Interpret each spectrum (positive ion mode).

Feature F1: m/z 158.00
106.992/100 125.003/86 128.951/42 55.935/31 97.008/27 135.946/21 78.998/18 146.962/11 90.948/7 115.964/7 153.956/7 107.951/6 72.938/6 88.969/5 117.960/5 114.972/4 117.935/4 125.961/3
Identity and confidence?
Likely inorganic or metal-containing ion. Confidence 0.80. Elutes at 162 s.

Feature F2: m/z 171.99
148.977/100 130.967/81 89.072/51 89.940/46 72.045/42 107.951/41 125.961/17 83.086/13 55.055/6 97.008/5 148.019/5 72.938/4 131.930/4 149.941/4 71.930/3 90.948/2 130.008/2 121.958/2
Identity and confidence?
Likely inorganic or metal-containing ion. Confidence 0.80. Elutes at 163 s.

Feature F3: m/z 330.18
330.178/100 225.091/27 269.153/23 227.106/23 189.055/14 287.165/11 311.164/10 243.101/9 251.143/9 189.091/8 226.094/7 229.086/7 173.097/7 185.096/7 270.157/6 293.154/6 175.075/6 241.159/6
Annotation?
Likely metal adduct ion. Confidence 0.51. Elutes at 163 s.

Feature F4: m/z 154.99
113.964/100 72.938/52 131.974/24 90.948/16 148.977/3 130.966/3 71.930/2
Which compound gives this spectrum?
Likely inorganic or metal-containing ion. Confidence 0.80. Elutes at 164 s.

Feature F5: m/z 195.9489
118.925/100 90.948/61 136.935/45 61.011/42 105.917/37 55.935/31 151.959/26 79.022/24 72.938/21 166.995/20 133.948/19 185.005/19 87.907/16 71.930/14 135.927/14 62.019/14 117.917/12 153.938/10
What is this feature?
Likely inorganic or metal-containing ion. Confidence 0.80. Elutes at 164 s.

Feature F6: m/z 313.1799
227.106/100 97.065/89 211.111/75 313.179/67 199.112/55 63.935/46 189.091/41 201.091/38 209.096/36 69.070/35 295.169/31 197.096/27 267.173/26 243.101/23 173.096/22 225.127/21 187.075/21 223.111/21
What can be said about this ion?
Small ions: 97.065 C6H9O+, 69.070 C5H9+. Formula: undetermined. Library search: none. Elutes at 164 s.

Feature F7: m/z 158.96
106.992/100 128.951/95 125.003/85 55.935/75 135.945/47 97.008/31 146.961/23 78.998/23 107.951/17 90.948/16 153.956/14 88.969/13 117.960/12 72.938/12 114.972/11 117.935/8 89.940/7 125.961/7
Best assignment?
Likely inorganic or metal-containing ion. Confidence 0.80. Elutes at 165 s.

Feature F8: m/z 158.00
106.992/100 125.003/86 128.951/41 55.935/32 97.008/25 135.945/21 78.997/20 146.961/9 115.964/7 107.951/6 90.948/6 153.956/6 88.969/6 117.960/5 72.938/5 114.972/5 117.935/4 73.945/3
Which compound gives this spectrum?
Likely inorganic or metal-containing ion. Confidence 0.80. Elutes at 165 s.

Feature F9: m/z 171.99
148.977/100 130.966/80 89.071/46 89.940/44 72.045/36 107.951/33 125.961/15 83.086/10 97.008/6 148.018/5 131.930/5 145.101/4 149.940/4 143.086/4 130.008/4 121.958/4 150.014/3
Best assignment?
Likely inorganic or metal-containing ion. Confidence 0.80. Elutes at 166 s.

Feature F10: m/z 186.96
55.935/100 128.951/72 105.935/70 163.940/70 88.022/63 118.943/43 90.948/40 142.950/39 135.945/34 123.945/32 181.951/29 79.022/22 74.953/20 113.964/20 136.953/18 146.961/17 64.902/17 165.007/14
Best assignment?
Likely inorganic or metal-containing ion. Confidence 0.80. Elutes at 166 s.

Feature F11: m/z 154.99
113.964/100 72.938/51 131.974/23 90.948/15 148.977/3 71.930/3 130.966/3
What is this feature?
Likely inorganic or metal-containing ion. Confidence 0.80. Elutes at 167 s.

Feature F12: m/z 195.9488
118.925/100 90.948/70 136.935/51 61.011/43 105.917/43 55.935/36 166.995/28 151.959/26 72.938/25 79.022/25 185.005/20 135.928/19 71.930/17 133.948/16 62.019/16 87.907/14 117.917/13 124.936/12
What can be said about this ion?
Likely inorganic or metal-containing ion. Confidence 0.80. Elutes at 168 s.

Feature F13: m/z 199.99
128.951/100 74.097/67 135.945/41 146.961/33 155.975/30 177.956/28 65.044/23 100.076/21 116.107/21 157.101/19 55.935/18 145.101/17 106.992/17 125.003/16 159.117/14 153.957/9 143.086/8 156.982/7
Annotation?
Probably not a sample metabolite as such: iron adduct ion, FeC4H13O3Cl+. Confidence 0.94. Elutes at 168 s.

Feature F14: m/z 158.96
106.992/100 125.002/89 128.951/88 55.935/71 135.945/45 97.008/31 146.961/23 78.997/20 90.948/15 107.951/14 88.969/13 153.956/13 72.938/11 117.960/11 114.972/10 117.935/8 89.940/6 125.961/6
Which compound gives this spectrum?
Likely inorganic or metal-containing ion. Confidence 0.80. Elutes at 169 s.

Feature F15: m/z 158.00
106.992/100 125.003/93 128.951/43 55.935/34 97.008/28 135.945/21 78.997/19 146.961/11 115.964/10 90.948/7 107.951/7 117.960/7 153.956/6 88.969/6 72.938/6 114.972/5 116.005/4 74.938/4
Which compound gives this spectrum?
Likely inorganic or metal-containing ion. Confidence 0.80. Elutes at 169 s.

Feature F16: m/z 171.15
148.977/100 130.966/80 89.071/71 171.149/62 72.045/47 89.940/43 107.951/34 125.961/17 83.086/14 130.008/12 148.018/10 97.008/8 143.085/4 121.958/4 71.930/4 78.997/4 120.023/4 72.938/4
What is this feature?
Small ions: 89.071 C3H9N2O+, 83.086 C6H11+, 72.045 C3H6NO+. Formula: undetermined. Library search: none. Elutes at 169 s.

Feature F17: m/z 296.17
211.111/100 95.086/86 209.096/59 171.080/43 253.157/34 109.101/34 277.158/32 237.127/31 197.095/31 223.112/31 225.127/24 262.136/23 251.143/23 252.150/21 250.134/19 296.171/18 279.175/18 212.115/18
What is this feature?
Small ions: 95.086 C7H11+. Formula: undetermined. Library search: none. Elutes at 169 s.

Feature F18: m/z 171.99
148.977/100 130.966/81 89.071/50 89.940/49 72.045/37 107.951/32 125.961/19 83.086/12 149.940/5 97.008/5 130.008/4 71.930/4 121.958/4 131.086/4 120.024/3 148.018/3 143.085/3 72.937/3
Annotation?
Likely inorganic or metal-containing ion. Confidence 0.80. Elutes at 170 s.

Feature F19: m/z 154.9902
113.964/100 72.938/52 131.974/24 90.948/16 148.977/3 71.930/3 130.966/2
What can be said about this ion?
Likely inorganic or metal-containing ion. Confidence 0.80. Elutes at 171 s.

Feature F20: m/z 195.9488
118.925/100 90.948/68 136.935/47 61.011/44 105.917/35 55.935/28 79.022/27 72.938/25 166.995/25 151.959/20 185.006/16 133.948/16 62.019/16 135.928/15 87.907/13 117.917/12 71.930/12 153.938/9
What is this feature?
Likely inorganic or metal-containing ion. Confidence 0.80. Elutes at 171 s.

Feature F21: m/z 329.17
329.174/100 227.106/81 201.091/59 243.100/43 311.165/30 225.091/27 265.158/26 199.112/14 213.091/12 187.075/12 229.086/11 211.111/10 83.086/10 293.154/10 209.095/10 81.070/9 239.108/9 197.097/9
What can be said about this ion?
Small ions: 83.086 C6H11+, 81.070 C6H9+. Formula: undetermined. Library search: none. Elutes at 171 s.

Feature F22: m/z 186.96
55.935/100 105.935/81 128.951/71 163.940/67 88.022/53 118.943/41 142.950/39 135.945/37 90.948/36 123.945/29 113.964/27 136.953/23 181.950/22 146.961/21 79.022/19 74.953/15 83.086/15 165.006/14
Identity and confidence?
Likely inorganic or metal-containing ion. Confidence 0.80. Elutes at 171 s.

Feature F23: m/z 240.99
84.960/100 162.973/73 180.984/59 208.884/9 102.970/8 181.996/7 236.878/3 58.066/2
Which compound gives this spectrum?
Likely inorganic or metal-containing ion. Confidence 0.80. Elutes at 172 s.

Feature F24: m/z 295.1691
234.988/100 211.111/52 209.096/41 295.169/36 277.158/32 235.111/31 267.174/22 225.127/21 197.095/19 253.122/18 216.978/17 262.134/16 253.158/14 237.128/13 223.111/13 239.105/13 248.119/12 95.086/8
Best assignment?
Small ions: 95.086 C7H11+. Formula: undetermined. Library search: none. Elutes at 172 s.

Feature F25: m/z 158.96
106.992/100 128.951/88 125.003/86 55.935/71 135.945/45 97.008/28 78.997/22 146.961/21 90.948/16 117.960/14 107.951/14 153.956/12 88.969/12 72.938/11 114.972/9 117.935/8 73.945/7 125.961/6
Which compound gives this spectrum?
Likely inorganic or metal-containing ion. Confidence 0.80. Elutes at 172 s.

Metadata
Sample origin: Euphorbiaceae
Instrument: Q-Exactive Plus
Preparation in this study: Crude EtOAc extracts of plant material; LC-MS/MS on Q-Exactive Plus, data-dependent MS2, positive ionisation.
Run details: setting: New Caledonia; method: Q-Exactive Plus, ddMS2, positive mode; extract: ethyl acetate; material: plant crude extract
Study: New Caledonian Euphorbiaceae part2
